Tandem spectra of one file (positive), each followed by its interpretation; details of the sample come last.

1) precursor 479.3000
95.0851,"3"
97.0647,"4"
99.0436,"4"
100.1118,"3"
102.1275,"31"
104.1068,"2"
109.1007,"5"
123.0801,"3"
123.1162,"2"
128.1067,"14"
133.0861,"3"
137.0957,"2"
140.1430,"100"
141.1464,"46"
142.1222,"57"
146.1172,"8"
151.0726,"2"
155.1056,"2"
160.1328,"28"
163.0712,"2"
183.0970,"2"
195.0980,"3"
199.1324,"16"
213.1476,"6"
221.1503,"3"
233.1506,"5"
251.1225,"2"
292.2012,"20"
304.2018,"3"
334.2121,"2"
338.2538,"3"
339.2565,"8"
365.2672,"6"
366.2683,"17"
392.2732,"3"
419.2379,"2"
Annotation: By mass alone: 140.1430 C9H18N+, 102.1275 C6H16N+. RT 6.2 min.

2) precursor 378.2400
140.1431,"2"
239.1976,"1"
276.1707,"2"
277.1546,"5" "C15H21N2O3+"
286.1544,"2"
292.2017,"42" "C16H26N3O2+ (C4H6O2 lost)"
304.2015,"3"
320.1963,"1"
332.2329,"8" "C19H30N3O2+ (CH2O2 lost)"
360.2276,"100" "C20H30N3O3+ (H2O lost)"
378.2379,"40" "precursor"
Annotation: Best ion formula, uncertain: C20H32N3O4+. RT 6.5 min.

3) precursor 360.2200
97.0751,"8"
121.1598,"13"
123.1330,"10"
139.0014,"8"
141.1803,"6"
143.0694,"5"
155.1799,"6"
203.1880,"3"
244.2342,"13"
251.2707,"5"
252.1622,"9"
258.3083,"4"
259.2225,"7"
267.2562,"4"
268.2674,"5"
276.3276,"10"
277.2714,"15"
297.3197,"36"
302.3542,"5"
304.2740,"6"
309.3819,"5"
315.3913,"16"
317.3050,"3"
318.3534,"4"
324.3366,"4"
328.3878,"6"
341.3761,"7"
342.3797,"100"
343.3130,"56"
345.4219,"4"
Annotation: By mass alone: 155.1799 C11H23+, 97.0751 C5H9N2+. RT 6.6 min.

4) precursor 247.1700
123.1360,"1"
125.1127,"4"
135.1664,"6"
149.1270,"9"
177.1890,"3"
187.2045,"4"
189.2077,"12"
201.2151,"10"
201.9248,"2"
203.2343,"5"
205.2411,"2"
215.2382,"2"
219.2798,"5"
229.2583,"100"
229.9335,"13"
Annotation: Composition C16H23O2+; not identified further. A better scan would help confirm this. Some main peaks are unassigned, so the spectrum may be mixed. RT 8.3 min.

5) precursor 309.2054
95.0852,"5" "C7H11+"
97.0646,"5" "C6H9O+"
107.0853,"3"
109.1009,"20" "C8H13+"
113.0596,"4"
119.0489,"3"
121.1010,"5" "C9H13+"
123.0802,"7" "C8H11O+"
123.1165,"7" "C9H15+"
125.0957,"8" "C8H13O+"
135.0801,"5" "C9H11O+"
135.1165,"4"
137.0958,"7" "C9H13O+"
139.0750,"19" "C8H11O2+"
140.1430,"27"
141.1465,"5"
149.0592,"4" "C9H9O2+"
149.1321,"11" "C11H17+"
151.1476,"15" "C11H19+"
153.0907,"7" "C9H13O2+"
159.0797,"4"
167.1427,"8" "C11H19O+"
187.0751,"5"
189.1271,"4" "C13H17O+"
195.1375,"100" "C12H19O2+"
207.1375,"14" "C13H19O2+"
225.1457,"4"
235.0746,"6"
250.2158,"18"
253.0846,"9"
253.1224,"5"
263.1057,"7"
280.1074,"4"
281.1165,"37"
291.1933,"4"
309.2030,"18" "precursor"
Annotation: Best ion formula, uncertain: C18H29O4+. This spectrum alone may not be enough to confirm it. RT 8.9 min.

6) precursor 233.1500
111.0441,"1"
121.0280,"2"
135.0801,"3" "C9H11O+ (C6H10O lost)"
149.0594,"64" "C9H9O2+ (C6H12 lost)"
149.0972,"1"
149.1327,"1"
159.0806,"1"
161.0959,"1"
163.1477,"1"
173.0959,"2"
173.1317,"1"
175.0751,"1"
175.1113,"2"
176.1148,"1"
176.1428,"1"
177.0906,"2"
177.1633,"1"
187.1112,"2"
187.1477,"1"
189.1270,"3" "C13H17O+ (C2H4O lost)"
191.1065,"2"
204.1459,"1"
205.0857,"3"
205.1219,"10" "C13H17O2+ (C2H4 lost)"
215.1057,"2"
215.1428,"5" "C15H19O+ (H2O lost)"
233.1532,"100" "precursor"
Annotation: Ion C15H21O2+, likely [M+H]+ of C15H20O2; structure open. RT 9.7 min.

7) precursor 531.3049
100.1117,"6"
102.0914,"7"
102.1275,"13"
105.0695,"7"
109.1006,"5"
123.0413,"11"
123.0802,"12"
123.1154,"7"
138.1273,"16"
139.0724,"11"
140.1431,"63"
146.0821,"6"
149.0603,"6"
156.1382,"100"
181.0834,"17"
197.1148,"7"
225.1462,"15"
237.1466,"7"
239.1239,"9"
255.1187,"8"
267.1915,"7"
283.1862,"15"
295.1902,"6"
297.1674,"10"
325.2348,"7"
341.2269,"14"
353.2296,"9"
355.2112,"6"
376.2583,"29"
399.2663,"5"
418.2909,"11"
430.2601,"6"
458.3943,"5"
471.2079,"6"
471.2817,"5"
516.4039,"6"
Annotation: By mass alone: 140.1431 C9H18N+, 138.1273 C9H16N+, 109.1006 C8H13+, 105.0695 C8H9+, 102.1275 C6H16N+, 102.0914 C5H12NO+, 100.1117 C6H14N+. RT 9.9 min.

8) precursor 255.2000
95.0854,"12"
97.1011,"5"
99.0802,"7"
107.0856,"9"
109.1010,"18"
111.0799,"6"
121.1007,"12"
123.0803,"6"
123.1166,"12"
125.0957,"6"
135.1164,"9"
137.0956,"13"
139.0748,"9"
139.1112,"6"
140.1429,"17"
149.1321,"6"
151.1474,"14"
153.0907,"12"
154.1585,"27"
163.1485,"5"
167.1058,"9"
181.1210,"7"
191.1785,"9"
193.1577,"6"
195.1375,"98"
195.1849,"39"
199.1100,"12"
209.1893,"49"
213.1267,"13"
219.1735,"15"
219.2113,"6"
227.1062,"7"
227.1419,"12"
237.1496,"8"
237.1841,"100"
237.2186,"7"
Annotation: Unknown. RT 10.1 min.

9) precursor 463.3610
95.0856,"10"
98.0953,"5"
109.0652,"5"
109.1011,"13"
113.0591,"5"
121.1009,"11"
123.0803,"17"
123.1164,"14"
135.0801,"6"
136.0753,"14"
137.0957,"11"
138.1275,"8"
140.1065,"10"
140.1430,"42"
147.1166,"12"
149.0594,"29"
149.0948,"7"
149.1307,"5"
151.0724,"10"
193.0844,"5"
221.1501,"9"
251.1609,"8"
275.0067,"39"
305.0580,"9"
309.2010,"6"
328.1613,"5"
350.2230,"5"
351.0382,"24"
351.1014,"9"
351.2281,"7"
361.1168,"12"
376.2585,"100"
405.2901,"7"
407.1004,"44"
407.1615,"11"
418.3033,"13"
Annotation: Neutral losses: C2H7N to 418.3033. By mass alone: 147.1166 C11H15+, 140.1430 C9H18N+, 138.1275 C9H16N+, 123.1164 C9H15+, 121.1009 C9H13+, 109.1011 C8H13+, 109.0652 C7H9O+, 98.0953 C6H12N+, 95.0856 C7H11+. RT 10.3 min.

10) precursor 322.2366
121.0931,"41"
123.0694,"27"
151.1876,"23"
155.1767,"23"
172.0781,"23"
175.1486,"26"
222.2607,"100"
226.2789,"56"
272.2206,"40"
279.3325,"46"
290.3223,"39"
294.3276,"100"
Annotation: Composition C19H32NO3+; not identified further. RT 11.3 min.

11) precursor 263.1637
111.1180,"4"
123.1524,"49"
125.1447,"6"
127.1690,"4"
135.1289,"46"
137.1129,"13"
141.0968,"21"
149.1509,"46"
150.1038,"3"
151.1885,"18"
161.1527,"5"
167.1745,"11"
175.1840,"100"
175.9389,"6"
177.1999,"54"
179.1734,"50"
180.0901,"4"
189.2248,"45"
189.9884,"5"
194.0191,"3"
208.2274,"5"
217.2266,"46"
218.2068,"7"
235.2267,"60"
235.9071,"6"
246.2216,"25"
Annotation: Composition C16H23O3+; not identified further. A better scan would help confirm this. Some main peaks are unassigned, so the spectrum may be mixed. RT 11.6 min.

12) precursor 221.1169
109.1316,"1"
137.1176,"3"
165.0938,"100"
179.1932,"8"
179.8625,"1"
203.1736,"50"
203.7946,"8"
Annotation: Best ion formula, uncertain: C13H17O3+. A better scan would help confirm this. Some main peaks are unassigned, so the spectrum may be mixed. RT 12.0 min.

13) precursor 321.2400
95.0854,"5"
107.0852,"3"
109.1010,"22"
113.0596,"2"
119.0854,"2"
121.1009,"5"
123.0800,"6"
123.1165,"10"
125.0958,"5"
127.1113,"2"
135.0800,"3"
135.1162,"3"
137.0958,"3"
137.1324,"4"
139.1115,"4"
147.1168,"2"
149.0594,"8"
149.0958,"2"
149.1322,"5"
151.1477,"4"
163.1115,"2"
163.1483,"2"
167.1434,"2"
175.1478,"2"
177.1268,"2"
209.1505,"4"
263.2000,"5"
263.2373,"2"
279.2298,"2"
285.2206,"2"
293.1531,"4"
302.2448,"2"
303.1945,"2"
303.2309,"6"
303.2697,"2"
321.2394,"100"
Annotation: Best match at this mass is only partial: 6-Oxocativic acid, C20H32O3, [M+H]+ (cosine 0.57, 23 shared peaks). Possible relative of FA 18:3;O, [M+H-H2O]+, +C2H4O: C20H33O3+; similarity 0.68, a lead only. Formula candidates: C20H33O3+ 0.87. Under C20H33O3+: main product ions: 303.2309 C20H31O2+, 285.2206 C20H29O+, 279.2298 C18H31O2+, 263.2373 C18H31O+, 263.2000 C17H27O2+, 177.1268 C12H17O+, 175.1478 C13H19+, 167.1434 C11H19O+, 163.1483 C12H19+, 163.1115 C11H15O+, 151.1477 C11H19+, 149.1322 C11H17+, 149.0958 C10H13O+, 149.0594 C9H9O2+, 147.1168 C11H15+, 139.1115 C9H15O+, 137.1324 C10H17+, 137.0958 C9H13O+, 135.1162 C10H15+, 135.0800 C9H11O+, 127.1113 C8H15O+, 125.0958 C8H13O+, 123.1165 C9H15+, 123.0800 C8H11O+, 121.1009 C9H13+, 119.0854 C9H11+, 113.0596 C6H9O2+, 109.1010 C8H13+, 107.0852 C8H11+, 95.0854 C7H11+. Neutral losses: H2O to 303.2309. RT 12.5 min.

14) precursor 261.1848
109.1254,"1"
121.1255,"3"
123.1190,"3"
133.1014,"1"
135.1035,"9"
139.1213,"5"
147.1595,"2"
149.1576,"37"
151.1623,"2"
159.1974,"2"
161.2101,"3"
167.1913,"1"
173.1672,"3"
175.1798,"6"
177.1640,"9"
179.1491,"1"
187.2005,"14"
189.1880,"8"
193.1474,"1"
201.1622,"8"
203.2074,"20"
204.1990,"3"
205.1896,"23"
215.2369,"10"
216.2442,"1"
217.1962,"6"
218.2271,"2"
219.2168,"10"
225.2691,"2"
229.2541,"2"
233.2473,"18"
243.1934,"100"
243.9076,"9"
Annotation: Composition C17H25O2+; not identified further. A better scan would help confirm this. Some main peaks are unassigned, so the spectrum may be mixed. RT 12.7 min.

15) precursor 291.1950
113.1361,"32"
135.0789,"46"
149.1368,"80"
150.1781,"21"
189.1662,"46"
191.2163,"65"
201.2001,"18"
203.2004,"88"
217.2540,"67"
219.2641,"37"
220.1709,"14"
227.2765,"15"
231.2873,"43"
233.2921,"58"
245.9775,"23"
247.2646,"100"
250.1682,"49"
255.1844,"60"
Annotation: Composition C18H27O3+; not identified further. A better scan would help confirm this. Some main peaks are unassigned, so the spectrum may be mixed. RT 12.8 min.

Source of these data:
Species: Homo sapiens
Mass spectrometer: LTQ Orbitrap Velos
Material: primary human airway epithelial cells
Method: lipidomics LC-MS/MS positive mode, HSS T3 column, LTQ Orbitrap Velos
Treatment: mock infection
Time: 12 h
Project: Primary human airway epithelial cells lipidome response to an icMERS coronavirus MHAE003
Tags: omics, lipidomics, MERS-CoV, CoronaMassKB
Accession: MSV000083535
